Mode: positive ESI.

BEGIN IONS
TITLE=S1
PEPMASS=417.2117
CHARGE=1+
155.0701 999
173.0807 765 C8H13O4+
217.1068 545 C10H17O5+
111.0443 470 C6H7O2+
417.2114 320 precursor
345.1538 190 C16H25O8+ (loss of C4H8O)
129.0546 168 C6H9O3+
101.0600 118 C5H9O2+
83.0497 115 C5H7O+
156.0735 99
END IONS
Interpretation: Ion C20H33O9+, likely [M+H]+ of C20H32O9; structure open. (p = 0.73). RT = 4.7 min.
Structure candidates for C20H32O9 [M+H]+, most likely first: 0.12 O=C1CCCCC(=O)OCCOCCOC(=O)CCCCC(=O)OCCCCO1 (in silico); 0.03 CC1CCOC(=O)CCCCC(=O)OCCOCCOC(=O)CCCCC(=O)O1 (in silico); 0.85 other

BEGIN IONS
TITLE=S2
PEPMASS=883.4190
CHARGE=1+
155.0701 999
173.0807 408 C8H13O4+
217.1068 391 C10H17O5+
433.2064 227
111.0443 159 C6H7O2+
389.1801 114
156.0735 97
261.1328 81 C12H21O6+
649.3062 72 C30H49O15+
83.0497 61 C5H7O+
END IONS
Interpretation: Tentative composition C40H67O21+. (p = 0.54). RT = 4.7 min

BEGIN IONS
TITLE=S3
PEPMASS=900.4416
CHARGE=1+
155.0701 999
173.0807 450 C8H13O4+
217.1068 443 C10H17O5+
433.2065 302
111.0443 160 C6H7O2+
389.1802 126 C18H29O9+
649.3057 118 C30H49O15+
156.0735 89
261.1329 83 C12H21O6+
434.2101 62
END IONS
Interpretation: Ion C40H70NO21+, likely [M+NH4]+ of C40H66O21; structure open. (p = 0.85). RT = 4.7 min

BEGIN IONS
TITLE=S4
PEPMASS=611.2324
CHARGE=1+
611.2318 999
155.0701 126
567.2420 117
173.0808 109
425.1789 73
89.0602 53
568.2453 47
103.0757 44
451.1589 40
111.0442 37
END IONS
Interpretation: Precursor loses CO2 to 567.2420. Low-mass fragments fit 89.0602 C4H9O2+. Commonly read as 89.0602 (polyethylene glycol unit), though other structures fit. No confident formula. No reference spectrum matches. RT = 4.7 min

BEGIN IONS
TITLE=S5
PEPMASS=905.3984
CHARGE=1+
905.3974 999 precursor
155.0701 170
219.0762 107
173.0809 73 C8H13O4+
217.1068 66
261.1326 31
89.0610 22 C4H9O2+
111.0455 22 C6H7O2+
103.0767 19 C5H11O2+
473.2080 18
END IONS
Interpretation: Ion C40H66NaO21+, likely [M+Na]+ of C40H66O21; structure open. Another ion of the same compound would help confirm this. (p = 0.79). RT = 4.7 min

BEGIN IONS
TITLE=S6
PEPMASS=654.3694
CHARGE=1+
155.0702 999
173.0807 871 C8H13O4+
89.0602 337 C4H9O2+
111.0443 320 C6H7O2+
217.1069 300 C10H17O5+
133.0859 175
129.0548 175 C6H9O3+
261.1331 166 C12H21O6+
637.3438 152 C30H53O14+ (loss of NH3)
373.1853 145 C18H29O8+
END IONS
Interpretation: Tentative composition C30H56NO14+. (p = 0.67). RT = 4.7 min

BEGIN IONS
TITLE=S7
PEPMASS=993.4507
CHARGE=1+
993.4498 999 precursor
155.0701 180
219.0762 117
173.0807 83
217.1070 59
89.0611 45 C4H9O2+
261.1327 38
111.0443 31 C6H7O2+
133.0875 22
435.1750 20
END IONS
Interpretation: Ion C44H74NaO23+, likely [M+Na]+ of C44H74O23; structure open. Another ion of the same compound would help confirm this. (p = 0.73). RT = 4.8 min

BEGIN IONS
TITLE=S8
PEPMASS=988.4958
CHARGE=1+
155.0701 999
217.1067 373 C10H17O5+
173.0807 276 C8H13O4+
433.2063 247
111.0442 151 C6H7O2+
649.3058 124 C30H49O15+
261.1329 112 C12H21O6+
156.0734 87
389.1799 64
434.2098 61
END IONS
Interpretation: Ion C44H78NO23+, likely [M+NH4]+ of C44H74O23; structure open. (p = 0.78). RT = 4.8 min

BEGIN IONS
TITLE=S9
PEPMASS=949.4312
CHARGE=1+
949.4212 999 precursor
155.0700 578
219.0763 437 C14H12NaO+
173.0808 270
217.1067 232
89.0609 127 C4H9O2+
261.1372 126
111.0447 74 C6H7O2+
103.0764 73 C5H11O2+
133.0871 43
END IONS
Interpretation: Tentative composition C42H70NaO22+. Another ion of the same compound would help confirm this. (p = 0.74). RT = 4.8 min

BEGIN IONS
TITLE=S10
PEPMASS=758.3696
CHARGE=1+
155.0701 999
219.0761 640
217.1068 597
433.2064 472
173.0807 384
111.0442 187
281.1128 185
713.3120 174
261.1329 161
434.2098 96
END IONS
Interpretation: Precursor loses C2H7N to 713.3120. No confident formula. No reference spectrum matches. RT = 4.8 min

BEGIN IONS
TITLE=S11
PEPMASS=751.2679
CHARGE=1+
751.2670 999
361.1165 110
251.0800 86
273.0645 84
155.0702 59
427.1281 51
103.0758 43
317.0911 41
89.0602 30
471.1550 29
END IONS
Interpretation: Low-mass fragments fit 89.0602 C4H9O2+. Commonly read as 89.0602 (polyethylene glycol unit), though other structures fit. No confident formula. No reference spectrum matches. RT = 4.8 min

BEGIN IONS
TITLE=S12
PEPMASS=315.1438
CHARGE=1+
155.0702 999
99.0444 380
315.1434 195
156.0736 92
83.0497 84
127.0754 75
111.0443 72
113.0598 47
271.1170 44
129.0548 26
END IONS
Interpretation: Ranked ion formulas (unconfirmed): C15H23O7+, score 0.57. The first would be C15H22O7 as [M+H]+. If C15H23O7+: assigned ions: 271.1170 C13H19O6+, 127.0754 C7H11O2+, 113.0598 C6H9O2+, 111.0443 C6H7O2+, 99.0444 C5H7O2+, 83.0497 C5H7O+. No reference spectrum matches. RT = 4.8 min

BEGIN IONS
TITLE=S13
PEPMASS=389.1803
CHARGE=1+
155.0701 999
389.1800 375 precursor
173.0807 319 C8H13O4+
149.0232 259 C8H5O3+
217.1068 173 C10H17O5+ (loss of C8H12O4)
111.0443 149 C6H7O2+
156.0735 110
83.0496 80 C5H7O+
129.0546 61 C6H9O3+
127.0754 57 C7H11O2+
END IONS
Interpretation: Tentatively 1,4,7,14,17-pentaoxacyclotricosane-8,13,18,23-tetrone, O=C1CCCCC(=O)OCCOC(=O)CCCCC(=O)OCCOCCO1 (C18H28O9, [M+H]+). (p = 0.65). RT = 4.8 min.
Structure candidates for C18H28O9 [M+H]+, most likely first: 0.65 1,4,7,14,17-pentaoxacyclotricosane-8,13,18,23-tetrone, O=C1CCCCC(=O)OCCOC(=O)CCCCC(=O)OCCOCCO1; 0.35 other

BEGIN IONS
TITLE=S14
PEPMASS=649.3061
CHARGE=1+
155.0700 999
217.1068 281 C10H17O5+
173.0807 237 C8H13O4+
111.0442 175 C6H7O2+
649.3055 139 precursor
156.0734 99
83.0496 74 C5H7O+
127.0753 46 C7H11O2+
389.1801 37
218.1100 36
END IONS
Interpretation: Tentative composition C30H49O15+. (p = 0.66). RT = 4.9 min.
Structure candidates for C30H48O15 [M+H]+, most likely first: 0.22 O=C1CCCCC(=O)OCCOCCOC(=O)CCCCC(=O)OCCOCCOC(=O)CCCCC(=O)OCCOCCO1 (in silico); 0.78 other

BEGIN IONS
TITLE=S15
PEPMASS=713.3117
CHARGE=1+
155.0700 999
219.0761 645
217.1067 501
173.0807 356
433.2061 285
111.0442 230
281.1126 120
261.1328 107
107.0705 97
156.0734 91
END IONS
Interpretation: Low-mass fragments fit 107.0705 C4H11O3+. No confident formula. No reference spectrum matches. RT = 4.9 min

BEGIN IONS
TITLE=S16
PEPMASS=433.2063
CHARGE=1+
155.0701 999
433.2063 293 precursor
173.0807 218 C8H13O4+
111.0443 165 C6H7O2+
217.1068 150 C10H17O5+
156.0735 97
83.0496 75 C5H7O+
389.1800 73 C18H29O9+ (loss of C2H4O)
127.0754 53 C7H11O2+
129.0546 34
END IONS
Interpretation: Tentatively 1,4,7,14,17,20-hexaoxacyclohexacosane-8,13,21,26-tetrone, O=C1CCCCC(=O)OCCOCCOC(=O)CCCCC(=O)OCCOCCO1 (C20H32O10, [M+H]+). Class: Carboxylic acids and derivatives. (p = 0.67). RT = 4.9 min.
Structure candidates for C20H32O10 [M+H]+, most likely first: 0.67 1,4,7,14,17,20-hexaoxacyclohexacosane-8,13,21,26-tetrone, O=C1CCCCC(=O)OCCOCCOC(=O)CCCCC(=O)OCCOCCO1; 0.33 other

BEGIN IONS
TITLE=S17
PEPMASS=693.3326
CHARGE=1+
155.0701 999
173.0807 269 C8H13O4+
217.1068 255 C10H17O5+
111.0443 172 C6H7O2+
156.0735 91
83.0497 71 C5H7O+
261.1330 68 C12H21O6+
693.3322 62 precursor
649.3065 55 C30H49O15+ (loss of C2H4O)
127.0754 48 C7H11O2+
END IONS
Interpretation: Ion C32H53O16+, likely [M+H]+ of C32H52O16; structure open. (p = 0.77). RT = 4.9 min

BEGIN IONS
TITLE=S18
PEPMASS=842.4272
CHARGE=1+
155.0701 999
173.0807 364
217.1068 292
111.0443 160 C6H7O2+
89.0602 94 C4H9O2+
156.0735 86
261.1329 84
433.2063 65
389.1801 65
825.4098 65 C36H57N8O14+ (loss of NH3)
END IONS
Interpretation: Tentative composition C36H60N9O14+. The call may need more than this one scan. (p = 0.57). RT = 4.9 min

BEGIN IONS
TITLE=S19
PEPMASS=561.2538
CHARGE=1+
155.0701 999
173.0807 974 C8H13O4+
217.1068 331 C10H17O5+
111.0443 214 C6H7O2+
561.2534 114 precursor
156.0735 98
174.0840 94
83.0496 92 C5H7O+
129.0546 82 C6H9O3+
101.0600 53 C5H9O2+
END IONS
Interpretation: Tentative composition C26H41O13+. Another ion of the same compound would help confirm this. (p = 0.54). RT = 4.9 min

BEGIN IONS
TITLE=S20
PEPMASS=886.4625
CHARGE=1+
155.0701 999
173.0807 366 C8H13O4+
217.1068 290 C10H17O5+
111.0443 167 C6H7O2+
89.0601 123 C4H9O2+
261.1329 104 C12H21O6+
156.0735 83
433.2064 77
389.1801 69 C18H29O9+
83.0496 63 C5H7O+
END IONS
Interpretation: Tentative composition C40H72NO20+. (p = 0.84). RT = 5.0 min

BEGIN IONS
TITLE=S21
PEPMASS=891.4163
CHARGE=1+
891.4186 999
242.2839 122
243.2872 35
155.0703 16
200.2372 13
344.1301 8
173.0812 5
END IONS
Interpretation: Tentative composition C40H68NaO20+. Another ion of the same compound would help confirm this. RT = 5.0 min

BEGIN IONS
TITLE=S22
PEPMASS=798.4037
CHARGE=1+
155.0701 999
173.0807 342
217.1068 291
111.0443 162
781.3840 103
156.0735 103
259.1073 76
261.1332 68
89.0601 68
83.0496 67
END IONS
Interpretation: Precursor loses NH3 to 781.3840. Low-mass fragments fit 89.0601 C4H9O2+. No confident formula. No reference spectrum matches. RT = 5.0 min

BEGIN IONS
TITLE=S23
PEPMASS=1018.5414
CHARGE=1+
155.0701 999
173.0807 359 C8H13O4+
217.1068 263 C10H17O5+
111.0442 174 C6H7O2+
89.0601 170 C4H9O2+
261.1329 104 C12H21O6+
156.0735 86
133.0859 84
137.0596 76 C8H9O2+
83.0496 74 C5H7O+
END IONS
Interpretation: Tentative composition C46H84NO23+. (p = 0.58). RT = 5.0 min

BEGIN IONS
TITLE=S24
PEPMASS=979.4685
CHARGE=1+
979.4707 999 precursor
155.0701 46
352.1155 23
173.0810 13 C8H13O4+
217.1075 11
156.0737 11
353.1170 10
111.0455 7 C6H7O2+
763.3837 6 C36H59O17+
245.0029 6
END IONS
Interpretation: Tentative composition C44H76NaO22+. Another ion of the same compound would help confirm this. (p = 0.79). RT = 5.0 min

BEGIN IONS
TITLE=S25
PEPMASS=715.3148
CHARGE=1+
715.3138 999 precursor
155.0701 101
173.0807 46
217.1067 39
208.1017 32
89.0602 30 C4H9O2+
111.0442 25 C6H7O2+
219.0762 21
100.0523 17
261.1329 15
END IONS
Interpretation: Ion C32H52NaO16+, likely [M+Na]+ of C32H52O16; structure open. Class: Carboxylic acids and derivatives. Another ion of the same compound would help confirm this. (p = 0.89). RT = 5.0 min

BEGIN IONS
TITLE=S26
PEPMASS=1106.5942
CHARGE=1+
155.0701 999
173.0807 349 C8H13O4+
217.1068 223 C10H17O5+
89.0601 216 C4H9O2+
111.0442 165 C6H7O2+
261.1330 127 C12H21O6+
133.0858 109
137.0597 83 C8H9O2+
156.0735 75
199.0963 68 C10H15O4+
END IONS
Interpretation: Ion C50H92NO25+, likely [M+NH4]+ of C50H88O25; structure open. (p = 0.77). RT = 5.0 min

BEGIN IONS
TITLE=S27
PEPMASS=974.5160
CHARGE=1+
155.0701 999
173.0808 367 C8H13O4+
217.1068 290 C10H17O5+
89.0602 157 C4H9O2+
111.0443 150 C6H7O2+
261.1330 107 C12H21O6+
156.0735 82
137.0596 80 C8H9O2+
133.0859 73
433.2065 67
END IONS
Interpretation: Tentative composition C44H80NO22+. (p = 0.85). RT = 5.1 min

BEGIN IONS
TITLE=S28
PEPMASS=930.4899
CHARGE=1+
155.0701 999
173.0808 367 C8H13O4+
217.1068 272 C10H17O5+
89.0602 150 C4H9O2+
111.0443 138 C6H7O2+
261.1330 104 C12H21O6+
156.0736 83
433.2066 67
137.0596 66 C8H9O2+
133.0859 66
END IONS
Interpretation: Tentative composition C42H76NO21+. (p = 0.58). RT = 5.1 min

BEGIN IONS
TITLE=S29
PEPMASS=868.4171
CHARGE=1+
155.0701 999
173.0807 520 C8H13O4+
217.1068 381 C10H17O5+
111.0443 369 C6H7O2+
401.1802 300
185.0806 186 C9H13O4+
433.2063 177
129.0546 161 C6H9O3+
83.0497 93 C5H7O+
229.1067 92 C11H17O5+
END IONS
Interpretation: Tentative composition C39H66NO20+. (p = 0.85). RT = 5.1 min

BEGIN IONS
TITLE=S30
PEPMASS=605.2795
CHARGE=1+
155.0701 999
173.0807 439 C8H13O4+
217.1068 431 C10H17O5+
111.0443 205 C6H7O2+
605.2794 129 precursor
156.0735 96
83.0496 76 C5H7O+
149.0708 74
123.0918 67
129.0546 64 C6H9O3+
END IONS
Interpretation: Ion C28H45O14+, likely [M+H]+ of C28H44O14; structure open. (p = 0.71). RT = 5.1 min

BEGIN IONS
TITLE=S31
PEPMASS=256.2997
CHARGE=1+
256.2995 999 precursor
144.1746 152 C9H22N+ (loss of C8H16)
145.1782 16
END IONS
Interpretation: Composition C17H38N+; not identified further. Class: Organonitrogen compounds. (p = 1.00). RT = 5.1 min

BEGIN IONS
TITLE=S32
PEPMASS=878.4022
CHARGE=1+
155.0701 999
219.0762 425 C11H11N2O3+
149.0708 352 C8H9N2O+
259.1074 344 C14H15N2O3+
365.1703 341
217.1069 340
193.0971 302 C10H13N2O2+
861.3749 282 C41H57N4O16+ (loss of NH3)
173.0808 271
111.0443 199 C6H7O2+
END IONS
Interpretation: Tentative composition C41H60N5O16+. (p = 0.58). RT = 5.1 min

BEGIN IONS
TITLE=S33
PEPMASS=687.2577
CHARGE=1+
687.2587 999 precursor
155.0701 227
273.0643 124
288.1316 117
251.0801 108
173.0832 98 C8H13O4+
103.0757 96 C5H11O2+
615.2142 94
217.1068 94 C10H17O5+
361.1163 76 C15H21O10+
END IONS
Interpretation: Ion C30H48KO15+, likely [M+K]+ of C30H48O15; structure open. Another ion of the same compound would help confirm this. (p = 0.78). RT = 5.1 min

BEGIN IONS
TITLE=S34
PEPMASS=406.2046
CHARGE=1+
155.0701 999
389.1802 936 C18H29O9+ (loss of NH3)
173.0807 324 C8H13O4+
390.1837 262
217.1068 225 C10H17O5+ (loss of C8H15NO4)
111.0443 149 C6H7O2+
129.0910 137 C7H13O2+
156.0736 99
127.0753 80 C7H11O2+
345.1533 64 C16H25O8+ (loss of C2H7NO)
END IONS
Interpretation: [M+NH4]+ of C18H28O9; a weak lead is 1,4,7,14,17-pentaoxacyclotricosane-8,13,18,23-tetrone, O=C1CCCCC(=O)OCCOC(=O)CCCCC(=O)OCCOCCO1 or something close to it. (p = 0.51). RT = 5.1 min.
Structure candidates for C18H28O9 [M+NH4]+, most likely first: 0.36 1,4,7,14,17-pentaoxacyclotricosane-8,13,18,23-tetrone, O=C1CCCCC(=O)OCCOC(=O)CCCCC(=O)OCCOCCO1; 0.64 other

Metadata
Species: Homo sapiens
Instrument: Q Exactive
Preparation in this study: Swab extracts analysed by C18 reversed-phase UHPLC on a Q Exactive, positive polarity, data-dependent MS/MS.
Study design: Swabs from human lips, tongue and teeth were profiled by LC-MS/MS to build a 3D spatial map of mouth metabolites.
Material: mouth swab
Method: C18 RP-UHPLC, Q Exactive, positive mode
Data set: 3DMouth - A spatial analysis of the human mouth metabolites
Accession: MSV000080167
